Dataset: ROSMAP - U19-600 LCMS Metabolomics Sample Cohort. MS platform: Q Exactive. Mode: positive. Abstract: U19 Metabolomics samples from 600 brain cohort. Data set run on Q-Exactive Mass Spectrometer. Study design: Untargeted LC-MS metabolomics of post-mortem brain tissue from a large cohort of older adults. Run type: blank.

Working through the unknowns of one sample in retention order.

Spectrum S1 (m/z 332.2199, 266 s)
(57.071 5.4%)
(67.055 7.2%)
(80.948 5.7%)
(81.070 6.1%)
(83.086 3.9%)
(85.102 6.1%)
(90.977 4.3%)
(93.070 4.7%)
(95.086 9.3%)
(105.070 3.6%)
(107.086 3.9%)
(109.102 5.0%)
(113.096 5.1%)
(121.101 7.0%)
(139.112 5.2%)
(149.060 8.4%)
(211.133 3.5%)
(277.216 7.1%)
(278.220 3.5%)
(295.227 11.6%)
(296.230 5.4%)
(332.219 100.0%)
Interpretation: Ion formula probably C18H31NNaO3+. This scan alone may not settle the call.
Assigned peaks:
  m/z 332.219 C18H31NNaO3+ (precursor)
  m/z 295.227 C18H31O3+ loss of NNa
  m/z 277.216 C18H29O2+ loss of H2NNaO
  m/z 211.133 C12H19O3+
  m/z 149.060 C9H9O2+
  m/z 139.112 C9H15O+
  m/z 121.101 C9H13+
  m/z 113.096 C7H13O+
  m/z 109.102 C8H13+
  m/z 107.086 C8H11+
  m/z 105.070 C8H9+
  m/z 95.086 C7H11+
  m/z 93.070 C7H9+
  m/z 85.102 C6H13+
  m/z 83.086 C6H11+
  m/z 81.070 C6H9+
  m/z 67.055 C5H7+
  m/z 57.071 C4H9+

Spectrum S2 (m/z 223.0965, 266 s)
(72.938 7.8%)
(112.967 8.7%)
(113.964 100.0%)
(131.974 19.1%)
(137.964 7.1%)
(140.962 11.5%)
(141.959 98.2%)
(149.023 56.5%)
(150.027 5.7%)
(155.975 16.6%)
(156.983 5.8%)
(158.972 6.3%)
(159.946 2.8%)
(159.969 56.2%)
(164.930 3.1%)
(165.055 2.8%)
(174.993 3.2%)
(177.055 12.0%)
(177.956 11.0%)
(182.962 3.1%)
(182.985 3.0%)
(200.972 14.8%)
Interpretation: Best structure, with high confidence: Diethyl phthalate, CCOC(=O)c1ccccc1C(=O)OCC (C12H14O4, [M+H]+). Some main peaks are unassigned, so the spectrum may be mixed.

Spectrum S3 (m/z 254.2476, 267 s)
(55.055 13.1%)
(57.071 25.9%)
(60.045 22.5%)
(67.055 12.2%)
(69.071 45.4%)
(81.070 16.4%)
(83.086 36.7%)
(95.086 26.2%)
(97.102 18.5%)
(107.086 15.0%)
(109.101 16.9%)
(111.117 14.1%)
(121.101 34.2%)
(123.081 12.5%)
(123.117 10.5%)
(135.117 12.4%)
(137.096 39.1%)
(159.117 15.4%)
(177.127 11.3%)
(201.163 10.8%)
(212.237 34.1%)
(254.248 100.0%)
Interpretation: C16H32NO+; most likely C16H31NO as [M+H]+. No structure assigned.
Structure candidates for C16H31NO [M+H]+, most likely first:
  N-[(E)-tetradec-2-enyl]acetamide, CCCCCCCCCCCC=CCNC(C)=O: 22%
  none of these: 78%
Assigned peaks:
  m/z 254.248 C16H32NO+ (precursor)
  m/z 212.237 C14H30N+ loss of C2H2O
  m/z 137.096 C9H13O+
  m/z 135.117 C10H15+
  m/z 123.117 C9H15+
  m/z 123.081 C8H11O+
  m/z 121.101 C9H13+
  m/z 111.117 C8H15+
  m/z 109.101 C8H13+
  m/z 107.086 C8H11+
  m/z 97.102 C7H13+
  m/z 95.086 C7H11+
  m/z 83.086 C6H11+
  m/z 81.070 C6H9+
  m/z 69.071 C5H9+
  m/z 67.055 C5H7+
  m/z 60.045 C2H6NO+
  m/z 57.071 C4H9+
  m/z 55.055 C4H7+

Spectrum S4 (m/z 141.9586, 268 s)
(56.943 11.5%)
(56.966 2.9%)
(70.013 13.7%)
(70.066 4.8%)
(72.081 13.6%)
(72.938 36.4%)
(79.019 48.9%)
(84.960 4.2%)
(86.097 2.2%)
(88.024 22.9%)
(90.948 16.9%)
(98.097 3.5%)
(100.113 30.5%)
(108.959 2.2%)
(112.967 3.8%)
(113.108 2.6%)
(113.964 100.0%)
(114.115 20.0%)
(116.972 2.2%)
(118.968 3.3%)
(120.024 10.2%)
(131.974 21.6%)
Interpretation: Probably not a sample metabolite as such: iron adduct ion, FeC3H4NO2+. This scan alone may not settle the call.

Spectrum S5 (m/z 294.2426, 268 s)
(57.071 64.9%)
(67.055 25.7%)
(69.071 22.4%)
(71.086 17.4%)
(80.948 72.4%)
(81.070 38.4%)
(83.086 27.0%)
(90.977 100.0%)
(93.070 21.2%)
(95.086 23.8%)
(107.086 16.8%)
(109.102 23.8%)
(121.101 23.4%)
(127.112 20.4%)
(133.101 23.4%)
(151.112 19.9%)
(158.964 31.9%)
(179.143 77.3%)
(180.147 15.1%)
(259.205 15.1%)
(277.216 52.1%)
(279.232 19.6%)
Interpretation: Composition C18H32NO2+; not identified further. This scan alone may not settle the call.
Assigned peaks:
  m/z 277.216 C18H29O2+ loss of NH3
  m/z 259.205 C18H27O+ loss of H2O + NH3
  m/z 179.143 C12H19O+
  m/z 151.112 C10H15O+
  m/z 133.101 C10H13+
  m/z 127.112 C8H15O+
  m/z 121.101 C9H13+
  m/z 109.102 C8H13+
  m/z 107.086 C8H11+
  m/z 95.086 C7H11+
  m/z 93.070 C7H9+
  m/z 83.086 C6H11+
  m/z 81.070 C6H9+
  m/z 71.086 C5H11+
  m/z 69.071 C5H9+
  m/z 67.055 C5H7+
  m/z 57.071 C4H9+

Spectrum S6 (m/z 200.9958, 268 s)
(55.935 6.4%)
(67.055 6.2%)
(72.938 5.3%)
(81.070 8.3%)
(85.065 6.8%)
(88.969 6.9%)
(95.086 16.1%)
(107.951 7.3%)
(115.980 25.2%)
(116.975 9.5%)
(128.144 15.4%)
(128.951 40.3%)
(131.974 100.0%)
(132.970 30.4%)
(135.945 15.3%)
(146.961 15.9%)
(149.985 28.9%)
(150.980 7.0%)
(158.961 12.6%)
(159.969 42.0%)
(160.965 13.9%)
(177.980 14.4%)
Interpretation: Reads as inorganic or metal-containing ion.

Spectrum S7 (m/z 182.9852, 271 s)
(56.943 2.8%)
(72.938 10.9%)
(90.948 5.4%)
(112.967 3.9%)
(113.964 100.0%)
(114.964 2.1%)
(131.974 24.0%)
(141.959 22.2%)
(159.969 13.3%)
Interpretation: Reads as inorganic or metal-containing ion.

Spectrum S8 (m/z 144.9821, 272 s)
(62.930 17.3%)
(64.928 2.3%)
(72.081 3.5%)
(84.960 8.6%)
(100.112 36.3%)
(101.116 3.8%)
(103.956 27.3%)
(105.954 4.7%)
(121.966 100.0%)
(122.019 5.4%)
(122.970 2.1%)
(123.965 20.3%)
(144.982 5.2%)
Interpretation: Reads as inorganic or metal-containing ion.

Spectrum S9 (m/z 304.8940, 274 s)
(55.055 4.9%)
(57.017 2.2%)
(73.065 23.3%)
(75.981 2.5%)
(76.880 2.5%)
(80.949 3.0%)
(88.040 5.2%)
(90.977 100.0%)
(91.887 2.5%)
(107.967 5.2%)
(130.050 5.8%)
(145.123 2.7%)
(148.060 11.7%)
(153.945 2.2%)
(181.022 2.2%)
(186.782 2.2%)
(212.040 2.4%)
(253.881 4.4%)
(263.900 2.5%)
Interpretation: Reads as inorganic or metal-containing ion. This scan alone may not settle the call.

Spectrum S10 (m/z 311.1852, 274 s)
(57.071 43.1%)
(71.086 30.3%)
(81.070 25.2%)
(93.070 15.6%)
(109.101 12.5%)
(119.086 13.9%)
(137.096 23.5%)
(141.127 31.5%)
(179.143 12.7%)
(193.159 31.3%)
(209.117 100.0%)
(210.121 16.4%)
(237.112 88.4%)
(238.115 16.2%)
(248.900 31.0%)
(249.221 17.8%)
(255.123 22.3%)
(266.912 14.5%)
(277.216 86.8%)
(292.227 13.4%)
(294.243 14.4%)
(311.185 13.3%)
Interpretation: C17H27O5+; most likely C17H26O5 as [M+H]+. No structure assigned.
Assigned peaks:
  m/z 311.185 C17H27O5+ (precursor)
  m/z 255.123 C13H19O5+ loss of C4H8
  m/z 237.112 C13H17O4+ loss of C4H10O
  m/z 209.117 C12H17O3+
  m/z 193.159 C13H21O+
  m/z 179.143 C12H19O+
  m/z 141.127 C9H17O+
  m/z 137.096 C9H13O+
  m/z 119.086 C9H11+
  m/z 109.101 C8H13+
  m/z 93.070 C7H9+
  m/z 81.070 C6H9+
  m/z 71.086 C5H11+
  m/z 57.071 C4H9+

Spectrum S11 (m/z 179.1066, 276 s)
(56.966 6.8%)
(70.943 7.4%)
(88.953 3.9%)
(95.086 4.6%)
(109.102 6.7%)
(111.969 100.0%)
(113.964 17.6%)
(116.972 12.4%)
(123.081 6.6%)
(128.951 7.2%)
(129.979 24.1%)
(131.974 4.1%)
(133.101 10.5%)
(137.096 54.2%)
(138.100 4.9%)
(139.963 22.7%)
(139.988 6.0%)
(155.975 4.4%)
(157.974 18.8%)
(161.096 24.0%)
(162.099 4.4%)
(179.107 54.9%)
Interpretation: C11H15O2+; most likely C11H14O2 as [M+H]+. No structure assigned. Some main peaks are unassigned, so the spectrum may be mixed.

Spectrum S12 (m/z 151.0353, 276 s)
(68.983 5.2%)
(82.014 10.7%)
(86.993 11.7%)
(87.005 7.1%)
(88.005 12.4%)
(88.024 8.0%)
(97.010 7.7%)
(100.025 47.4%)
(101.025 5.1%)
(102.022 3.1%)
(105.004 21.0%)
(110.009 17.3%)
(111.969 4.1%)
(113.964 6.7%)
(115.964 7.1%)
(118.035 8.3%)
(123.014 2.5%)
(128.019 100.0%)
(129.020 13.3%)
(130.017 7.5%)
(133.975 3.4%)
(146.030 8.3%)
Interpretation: Probably not a sample metabolite as such: magnesium adduct ion, MgC5H7N2O2+.

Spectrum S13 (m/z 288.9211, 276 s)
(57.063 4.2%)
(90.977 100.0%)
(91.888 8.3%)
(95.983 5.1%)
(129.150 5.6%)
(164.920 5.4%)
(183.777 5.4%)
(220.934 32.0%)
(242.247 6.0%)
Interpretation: Reads as inorganic or metal-containing ion.

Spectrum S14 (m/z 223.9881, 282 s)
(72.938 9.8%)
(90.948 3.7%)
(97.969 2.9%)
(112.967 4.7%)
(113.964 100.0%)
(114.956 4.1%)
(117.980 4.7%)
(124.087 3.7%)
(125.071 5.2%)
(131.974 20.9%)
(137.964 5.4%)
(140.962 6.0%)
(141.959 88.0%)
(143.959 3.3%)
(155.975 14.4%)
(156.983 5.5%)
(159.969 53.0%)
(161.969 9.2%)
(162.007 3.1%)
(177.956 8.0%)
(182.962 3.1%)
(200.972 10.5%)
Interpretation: Reads as inorganic or metal-containing ion.

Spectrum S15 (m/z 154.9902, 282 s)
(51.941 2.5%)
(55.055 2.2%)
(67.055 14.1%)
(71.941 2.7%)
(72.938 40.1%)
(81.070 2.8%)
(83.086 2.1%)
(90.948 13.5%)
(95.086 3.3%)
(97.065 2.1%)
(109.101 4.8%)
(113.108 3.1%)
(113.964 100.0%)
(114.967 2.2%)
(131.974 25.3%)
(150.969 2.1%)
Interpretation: Probably not a sample metabolite as such: iron adduct ion, FeC4H7N2O+.
